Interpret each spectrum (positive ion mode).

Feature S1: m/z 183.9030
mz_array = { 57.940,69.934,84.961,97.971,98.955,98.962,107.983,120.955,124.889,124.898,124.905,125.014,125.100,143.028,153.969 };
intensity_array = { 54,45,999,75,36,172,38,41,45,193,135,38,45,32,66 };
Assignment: Reads as inorganic or metal-containing ion. This scan alone may not settle the call. tR 0.1 min.

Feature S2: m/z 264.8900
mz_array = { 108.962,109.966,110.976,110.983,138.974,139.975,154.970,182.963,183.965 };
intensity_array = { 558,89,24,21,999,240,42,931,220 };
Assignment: Reads as inorganic or metal-containing ion. tR 0.3 min.

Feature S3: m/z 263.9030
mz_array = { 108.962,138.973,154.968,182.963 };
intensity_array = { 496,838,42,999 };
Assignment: Reads as inorganic or metal-containing ion. tR 0.3 min.

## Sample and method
Study design: Root exudates of about 19 cover crop species were profiled by untapped LC-MS/MS in data-dependent acquisition mode. Each species has about three replicates, alongside pooled QC and blank samples. The design supports comparing exudate profiles between species.
Run type: blank
Dataset: CoverCrop RootExudates LCMS/MS DDA
Repository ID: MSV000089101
